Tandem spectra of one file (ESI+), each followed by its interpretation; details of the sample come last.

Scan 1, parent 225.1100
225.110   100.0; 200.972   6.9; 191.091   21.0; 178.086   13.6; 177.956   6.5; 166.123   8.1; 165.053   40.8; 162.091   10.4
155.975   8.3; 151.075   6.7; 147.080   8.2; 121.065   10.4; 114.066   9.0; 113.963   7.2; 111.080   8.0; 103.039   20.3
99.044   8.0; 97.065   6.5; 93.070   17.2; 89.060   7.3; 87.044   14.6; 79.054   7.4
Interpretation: Low-mass fragments fit 103.039 C4H7O3+, 89.060 C4H9O2+, 87.044 C4H7O2+. Often a marker: 89.060 (polyethylene glycol unit); isomers are possible. No formula scored well. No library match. Elutes at 32 s.

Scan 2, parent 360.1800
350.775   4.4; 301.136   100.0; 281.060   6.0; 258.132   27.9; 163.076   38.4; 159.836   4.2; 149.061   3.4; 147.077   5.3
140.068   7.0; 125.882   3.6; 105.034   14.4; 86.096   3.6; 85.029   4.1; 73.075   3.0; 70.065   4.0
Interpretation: Ion formula C20H26NO5+; adduct and structure open. A better scan would help confirm this. Much of the strong signal is not assigned to this ion. Elutes at 38 s.

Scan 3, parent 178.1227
178.123   100.0 (C11H16NO+ precursor); 155.974   1.5; 153.956   2.6; 149.012   4.3; 146.961   5.1; 136.076   2.7 (C8H10NO+ loss of C3H6); 135.945   2.8; 131.002   1.4
128.951   7.9; 125.961   1.3; 120.053   3.8; 119.049   42.6 (C8H7O+ loss of C3H9N); 114.092   1.3; 105.033   1.7; 91.054   9.4 (C7H7+ loss of C4H9NO); 89.060   2.7
88.969   1.5; 73.029   6.3; 59.073   1.5; 58.066   18.9 (C3H8N+); 56.965   1.4; 55.935   2.3
Interpretation: C11H16NO+; most likely C11H16NO as [M]+. No structure assigned. Elutes at 39 s.
Possible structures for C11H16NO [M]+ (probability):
trimethyl(phenacyl)azanium, C[N+](C)(C)CC(=O)c1ccccc1 (0.52)
not listed (0.48)

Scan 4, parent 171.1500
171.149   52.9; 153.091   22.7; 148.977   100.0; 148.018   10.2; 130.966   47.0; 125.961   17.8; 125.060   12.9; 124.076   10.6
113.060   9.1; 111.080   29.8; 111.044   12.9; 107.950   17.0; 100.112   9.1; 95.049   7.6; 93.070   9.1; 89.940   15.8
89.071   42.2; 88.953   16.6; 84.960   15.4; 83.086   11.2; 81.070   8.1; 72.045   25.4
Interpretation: Tentative composition C9H19N2O+. Much of the strong signal is not assigned to this ion. Elutes at 41 s.

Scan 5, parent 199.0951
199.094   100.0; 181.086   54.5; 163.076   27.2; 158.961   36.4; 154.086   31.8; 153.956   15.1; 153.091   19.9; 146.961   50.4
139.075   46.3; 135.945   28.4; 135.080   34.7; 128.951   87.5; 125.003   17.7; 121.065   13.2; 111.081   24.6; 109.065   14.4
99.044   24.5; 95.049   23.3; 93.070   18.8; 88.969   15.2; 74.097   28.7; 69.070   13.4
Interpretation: Low-mass fragments fit 93.070 C7H9+, 69.070 C5H9+. No formula scored well. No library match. Elutes at 42 s.

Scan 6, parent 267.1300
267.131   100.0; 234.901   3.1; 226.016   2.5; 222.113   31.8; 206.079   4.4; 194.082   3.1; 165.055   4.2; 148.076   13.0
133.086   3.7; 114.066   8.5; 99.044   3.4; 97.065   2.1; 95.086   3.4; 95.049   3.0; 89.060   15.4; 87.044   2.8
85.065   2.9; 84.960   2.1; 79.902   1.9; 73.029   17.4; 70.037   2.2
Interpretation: Low-mass fragments fit 133.086 C6H13O3+, 114.066 C4H8N3O+, 99.044 C5H7O2+, 95.086 C7H11+, 89.060 C4H9O2+, 87.044 C4H7O2+, 73.029 C3H5O2+. Often a marker: 89.060 (polyethylene glycol unit); isomers are possible. No formula scored well. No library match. Elutes at 43 s.

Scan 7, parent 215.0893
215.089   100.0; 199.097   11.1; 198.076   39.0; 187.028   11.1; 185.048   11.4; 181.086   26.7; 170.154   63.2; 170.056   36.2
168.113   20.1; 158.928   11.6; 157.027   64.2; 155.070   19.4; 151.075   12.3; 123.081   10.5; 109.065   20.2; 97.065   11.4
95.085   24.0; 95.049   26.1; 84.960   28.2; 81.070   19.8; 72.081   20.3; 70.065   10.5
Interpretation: Low-mass fragments fit 72.081 C4H10N+, 70.065 C4H8N+. Often a marker: 70.065 (proline immonium); isomers are possible. No formula scored well. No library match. Elutes at 45 s.

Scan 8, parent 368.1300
324.137   45.5 (C15H22N3O3S+ loss of CO2); 308.113   8.4; 307.110   51.5 (C15H19N2O3S+ loss of CH3NO2); 289.100   7.2 (C15H17N2O2S+ loss of CH5NO3); 279.116   12.4 (C14H19N2O2S+ loss of C2H3NO3); 261.106   8.3 (C14H17N2OS+); 207.064   8.1; 191.085   9.4
189.069   40.3; 185.042   7.9 (C12H9S+); 175.086   55.4 (C10H11N2O+); 174.059   47.1 (C7H12NO2S+); 160.043   65.2 (C6H10NO2S+); 151.086   31.3 (C8H11N2O+); 147.092   26.6 (C9H11N2+); 140.068   63.4
134.060   23.3 (C8H8NO+); 128.053   20.8 (C6H10NS+); 116.071   9.4 (C5H10NO2+); 106.065   100.0 (C7H8N+); 90.977   9.0; 87.026   7.9 (C4H7S+)
Interpretation: C16H22N3O5S+; most likely C16H21N3O5S as [M+H]+. No structure assigned. Class: Carboxylic acids and derivatives. Elutes at 47 s.
Possible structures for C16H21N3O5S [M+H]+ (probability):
CC1(C)SC(C(NC(=O)C(N)c2ccccc2)C(=O)O)NC1C(=O)O (0.43)
CC(C)(S)C(N=CC(NC(=O)C(N)c1ccccc1)C(=O)O)C(=O)O (in silico) (0.03)
not listed (0.54)

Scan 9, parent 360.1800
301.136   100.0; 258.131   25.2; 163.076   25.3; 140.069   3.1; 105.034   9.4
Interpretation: Ion formula C20H26NO5+; adduct and structure open. A better scan would help confirm this. Much of the strong signal is not assigned to this ion. Elutes at 48 s.

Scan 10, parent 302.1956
302.196   57.5 (C15H28NO5+ precursor); 128.107   4.3 (C7H14NO+); 123.117   28.5 (C9H15+); 102.091   100.0 (C5H12NO+); 81.070   6.8 (C6H9+); 62.061   7.8 (C2H8NO+)
Interpretation: [M+H]+ of C15H27NO5; best candidate, uncertain: CC1(C)CC(OC(=O)CCC(=O)O)CC(C)(C)N1CCO. Elutes at 48 s.
Possible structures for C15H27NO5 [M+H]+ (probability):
CC1(C)CC(OC(=O)CCC(=O)O)CC(C)(C)N1CCO (0.64)
CC1(C)CC(O)CC(C)(C)N1CCOC(=O)CCC(=O)O (0.05)
CCON1C(C)(C)CC(OC(=O)CCC(=O)O)CC1(C)C (0.04)
CC(O)N1C(C)(C)CC(OC(=O)CCC(=O)O)CC1(C)C (0.03)
not listed (0.24)

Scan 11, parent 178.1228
178.123   100.0 (C11H16NO+ precursor); 155.974   1.7; 153.956   2.1; 149.012   5.9; 146.961   5.9; 142.095   2.2; 141.091   18.5; 135.946   3.4
128.951   9.2; 125.961   1.7; 123.081   1.9 (C8H11O+ loss of C3H5N); 120.053   4.2; 119.049   45.2 (C8H7O+ loss of C3H9N); 98.068   2.1; 97.065   23.2 (C6H9O+ loss of C5H7N); 95.086   2.3 (C7H11+ loss of C4H5NO)
91.054   10.9 (C7H7+ loss of C4H9NO); 88.968   1.8; 81.070   2.2 (C6H9+ loss of C5H7NO); 73.029   4.8; 58.066   20.1 (C3H8N+); 55.935   2.7
Interpretation: Tentatively trimethyl(phenacyl)azanium, C[N+](C)(C)CC(=O)c1ccccc1 or a related isomer (C11H16NO, [M]+). Elutes at 49 s.
Possible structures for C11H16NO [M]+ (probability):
trimethyl(phenacyl)azanium, C[N+](C)(C)CC(=O)c1ccccc1 (0.39)
not listed (0.61)

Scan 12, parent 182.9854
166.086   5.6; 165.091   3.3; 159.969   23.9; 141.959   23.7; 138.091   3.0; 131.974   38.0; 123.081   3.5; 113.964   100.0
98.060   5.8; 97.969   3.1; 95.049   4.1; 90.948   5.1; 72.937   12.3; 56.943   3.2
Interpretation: Likely inorganic or metal-containing ion. Elutes at 49 s.

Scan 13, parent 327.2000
283.174   24.3 (C12H27O7+ loss of C2H4O); 270.029   4.1; 267.151   6.4; 266.150   40.0; 177.112   20.1 (C8H17O4+ (*CCOCCOCCOCCO)); 140.068   18.0; 133.086   74.9 (C6H13O3+ (*CCOCCOCCO)); 120.082   5.1
116.070   22.8; 114.066   4.8; 98.984   18.5; 95.049   4.8 (C6H7O+); 90.063   7.0; 89.060   100.0 (C4H9O2+ (*CCOCCO)); 87.044   6.7 (C4H7O2+); 82.114   3.3
73.029   7.2 (C3H5O2+); 70.066   6.1
Interpretation: Likely heptaethylene glycol, OCCOCCOCCOCCOCCOCCOCCO (C14H30O8, [M+H]+). Class: Organooxygen compounds. A better scan would help confirm this. Elutes at 50 s.
Possible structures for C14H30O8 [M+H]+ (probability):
heptaethylene glycol, OCCOCCOCCOCCOCCOCCOCCO (0.76)
not listed (0.24)

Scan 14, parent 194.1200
194.118   90.7 (C11H16NO2+ precursor); 177.007   3.2; 170.973   4.6; 149.013   5.6; 136.047   3.4; 135.080   3.2; 135.044   40.4 (C8H7O2+ loss of C3H9N); 133.086   9.7
120.044   100.0 (C7H6NO+ loss of C4H10O); 107.049   3.1; 89.060   48.4; 87.044   18.0 (C4H7O2+); 59.050   3.3; 58.066   13.5 (C3H8N+)
Interpretation: C11H16NO2+; most likely C11H15NO2 as [M+H]+. No structure assigned. Elutes at 51 s.

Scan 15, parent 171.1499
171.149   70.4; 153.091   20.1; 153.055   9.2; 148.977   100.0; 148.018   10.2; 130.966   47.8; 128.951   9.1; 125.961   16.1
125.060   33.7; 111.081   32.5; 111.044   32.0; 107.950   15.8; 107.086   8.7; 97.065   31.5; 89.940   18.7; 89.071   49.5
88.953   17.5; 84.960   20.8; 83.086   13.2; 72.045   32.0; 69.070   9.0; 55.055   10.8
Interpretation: Tentative composition C9H19N2O+. Much of the strong signal is not assigned to this ion. Elutes at 52 s.

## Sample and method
Sample origin: Homo sapiens
Acquired on: Q Exactive
Run details: method: C18 reverse phase, positive ESI, Q Exactive; material: feces; extract: ethanol-water (9:1)
